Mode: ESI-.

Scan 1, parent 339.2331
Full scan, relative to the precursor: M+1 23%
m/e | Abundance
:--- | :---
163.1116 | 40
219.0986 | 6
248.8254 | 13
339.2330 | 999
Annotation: [M-H]- of C23H32O2, probably 2,2`-Methylenebis(6-tert-butyl-p-cresol), Cc1cc(Cc2cc(C)cc(C(C)(C)C)c2O)c(O)c(C(C)(C)C)c1. RT 22.0 min. CE 21.5.

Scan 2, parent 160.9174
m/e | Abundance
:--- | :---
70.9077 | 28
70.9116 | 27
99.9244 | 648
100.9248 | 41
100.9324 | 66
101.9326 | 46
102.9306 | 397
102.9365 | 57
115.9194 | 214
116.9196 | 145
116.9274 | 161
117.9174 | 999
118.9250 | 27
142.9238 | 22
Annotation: Likely inorganic or metal-containing ion. (p = 0.80) The spectrum may be mixed. RT 22.0 min. CE 21.5.

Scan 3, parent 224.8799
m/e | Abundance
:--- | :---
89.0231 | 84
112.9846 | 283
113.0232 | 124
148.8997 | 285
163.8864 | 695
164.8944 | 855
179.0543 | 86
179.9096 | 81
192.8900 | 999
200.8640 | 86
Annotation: Likely inorganic or metal-containing ion. (p = 0.80). RT 22.0 min. CE 21.5.

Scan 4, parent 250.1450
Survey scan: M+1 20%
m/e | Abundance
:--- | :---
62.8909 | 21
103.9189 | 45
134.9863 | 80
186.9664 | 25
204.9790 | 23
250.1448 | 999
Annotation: Likely inorganic or metal-containing ion. A better scan would help confirm this. (p = 0.78). RT 22.0 min. CE 21.5.

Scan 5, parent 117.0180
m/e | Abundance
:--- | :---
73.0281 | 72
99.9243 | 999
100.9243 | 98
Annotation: Likely inorganic or metal-containing ion. A better scan would help confirm this. (p = 0.78) The spectrum may be mixed. RT 22.0 min. CE 21.5.

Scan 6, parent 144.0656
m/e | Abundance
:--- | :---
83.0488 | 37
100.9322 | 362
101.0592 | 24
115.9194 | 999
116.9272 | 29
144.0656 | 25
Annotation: Likely inorganic or metal-containing ion. (p = 0.80). RT 22.0 min. CE 21.5.

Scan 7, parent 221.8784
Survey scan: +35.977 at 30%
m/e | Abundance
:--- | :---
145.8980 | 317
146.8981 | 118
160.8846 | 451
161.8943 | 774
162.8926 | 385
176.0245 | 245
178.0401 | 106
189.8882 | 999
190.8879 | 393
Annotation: Likely inorganic or metal-containing ion. (p = 0.80). RT 22.0 min. CE 21.5.

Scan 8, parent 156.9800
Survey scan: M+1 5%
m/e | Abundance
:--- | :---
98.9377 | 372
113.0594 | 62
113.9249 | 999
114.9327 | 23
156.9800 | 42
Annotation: Likely inorganic or metal-containing ion. (p = 0.80). RT 22.0 min. CE 21.5.

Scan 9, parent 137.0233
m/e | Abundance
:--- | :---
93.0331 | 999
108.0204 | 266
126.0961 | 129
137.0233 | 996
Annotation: Likely inorganic or metal-containing ion. A better scan would help confirm this. (p = 0.78) The spectrum may be mixed. RT 22.0 min. CE 21.5.

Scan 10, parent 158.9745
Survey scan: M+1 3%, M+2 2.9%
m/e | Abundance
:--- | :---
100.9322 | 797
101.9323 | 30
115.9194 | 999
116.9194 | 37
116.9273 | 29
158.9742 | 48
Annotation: Likely inorganic or metal-containing ion. (p = 0.80). RT 22.0 min. CE 21.5.

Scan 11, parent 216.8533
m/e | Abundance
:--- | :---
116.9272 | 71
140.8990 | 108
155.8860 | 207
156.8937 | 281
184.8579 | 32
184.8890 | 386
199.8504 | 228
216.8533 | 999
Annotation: Likely inorganic or metal-containing ion. (p = 0.80) The spectrum may be mixed. RT 22.0 min. CE 21.5.

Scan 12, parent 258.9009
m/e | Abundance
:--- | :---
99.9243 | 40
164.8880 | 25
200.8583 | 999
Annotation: Likely inorganic or metal-containing ion. A better scan would help confirm this. (p = 0.78). RT 22.0 min. CE 21.5.

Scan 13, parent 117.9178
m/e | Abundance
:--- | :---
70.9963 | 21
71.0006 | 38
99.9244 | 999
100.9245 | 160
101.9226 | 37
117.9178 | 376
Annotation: Likely inorganic or metal-containing ion. A better scan would help confirm this. (p = 0.78) The spectrum may be mixed. RT 22.0 min. CE 21.5.

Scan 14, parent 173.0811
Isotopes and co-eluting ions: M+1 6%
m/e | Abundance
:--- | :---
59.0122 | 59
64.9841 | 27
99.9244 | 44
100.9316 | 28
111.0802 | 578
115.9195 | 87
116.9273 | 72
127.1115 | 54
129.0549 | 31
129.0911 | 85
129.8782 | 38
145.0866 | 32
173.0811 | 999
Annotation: Likely inorganic or metal-containing ion. A better scan would help confirm this. (p = 0.78). RT 21.9 min. CE 21.5.

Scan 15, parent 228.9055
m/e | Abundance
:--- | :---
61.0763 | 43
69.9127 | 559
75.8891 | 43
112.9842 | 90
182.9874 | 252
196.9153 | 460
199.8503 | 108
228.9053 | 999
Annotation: Likely inorganic or metal-containing ion. (p = 0.80) The spectrum may be mixed. RT 22.0 min. CE 21.5.

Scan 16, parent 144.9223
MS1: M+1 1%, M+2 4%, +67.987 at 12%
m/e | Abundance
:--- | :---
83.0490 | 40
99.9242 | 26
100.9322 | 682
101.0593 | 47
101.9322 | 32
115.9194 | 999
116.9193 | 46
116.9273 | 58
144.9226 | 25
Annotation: Likely inorganic or metal-containing ion. (p = 0.80). RT 22.0 min. CE 21.5.

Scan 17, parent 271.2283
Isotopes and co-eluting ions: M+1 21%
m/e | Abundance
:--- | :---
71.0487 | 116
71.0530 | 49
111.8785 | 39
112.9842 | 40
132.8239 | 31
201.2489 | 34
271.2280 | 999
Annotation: Best ion formula, uncertain: C16H31O3-. A better scan would help confirm this. RT 22.0 min. CE 21.5.

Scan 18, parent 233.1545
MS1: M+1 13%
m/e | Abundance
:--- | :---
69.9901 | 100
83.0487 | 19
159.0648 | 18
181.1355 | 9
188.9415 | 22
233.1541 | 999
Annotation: Likely inorganic or metal-containing ion. A better scan would help confirm this. (p = 0.78). RT 22.0 min. CE 21.5.

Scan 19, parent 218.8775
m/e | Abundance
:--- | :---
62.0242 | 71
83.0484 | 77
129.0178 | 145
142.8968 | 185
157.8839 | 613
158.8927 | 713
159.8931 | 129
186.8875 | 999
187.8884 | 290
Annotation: Likely inorganic or metal-containing ion. (p = 0.80). RT 22.0 min. CE 21.5.

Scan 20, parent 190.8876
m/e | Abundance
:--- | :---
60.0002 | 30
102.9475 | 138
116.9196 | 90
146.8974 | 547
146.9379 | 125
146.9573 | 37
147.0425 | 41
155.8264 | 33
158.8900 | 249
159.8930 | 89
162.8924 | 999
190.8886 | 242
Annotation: Likely inorganic or metal-containing ion. (p = 0.80). RT 22.0 min. CE 21.5.

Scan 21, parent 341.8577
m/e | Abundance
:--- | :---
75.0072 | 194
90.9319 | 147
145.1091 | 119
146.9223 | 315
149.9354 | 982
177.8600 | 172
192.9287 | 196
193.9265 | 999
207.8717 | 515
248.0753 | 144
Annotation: Likely inorganic or metal-containing ion. (p = 0.80). RT 22.0 min. CE 21.5.

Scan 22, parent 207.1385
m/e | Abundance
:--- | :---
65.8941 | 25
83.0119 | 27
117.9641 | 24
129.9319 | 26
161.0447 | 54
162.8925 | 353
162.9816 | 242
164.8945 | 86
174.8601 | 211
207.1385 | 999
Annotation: Likely inorganic or metal-containing ion. (p = 0.80) The spectrum may be mixed. RT 22.0 min. CE 21.5.

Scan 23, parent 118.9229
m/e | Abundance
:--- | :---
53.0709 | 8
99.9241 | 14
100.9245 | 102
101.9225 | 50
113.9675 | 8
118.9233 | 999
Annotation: Likely inorganic or metal-containing ion. (p = 0.80) The spectrum may be mixed. RT 22.0 min. CE 21.5.

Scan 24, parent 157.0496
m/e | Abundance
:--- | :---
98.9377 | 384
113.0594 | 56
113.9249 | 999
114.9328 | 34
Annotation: Likely inorganic or metal-containing ion. (p = 0.80) The spectrum may be mixed. RT 22.0 min. CE 21.5.

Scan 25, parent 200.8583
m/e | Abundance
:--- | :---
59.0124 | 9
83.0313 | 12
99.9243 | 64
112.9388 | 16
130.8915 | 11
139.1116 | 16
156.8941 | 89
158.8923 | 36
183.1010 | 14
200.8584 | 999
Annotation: Likely inorganic or metal-containing ion. (p = 0.80). RT 22.0 min. CE 21.5.

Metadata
Species: Solanum lycopersicum
Mass spectrometer: Thermo Q Exactive Plus Orbitrap
Treatment: hypoxia (48 h waterlogging)
Strain: Moneymaker
Extract: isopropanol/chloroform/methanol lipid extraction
Material: roots
Method: C30 reversed phase, negative mode
Sample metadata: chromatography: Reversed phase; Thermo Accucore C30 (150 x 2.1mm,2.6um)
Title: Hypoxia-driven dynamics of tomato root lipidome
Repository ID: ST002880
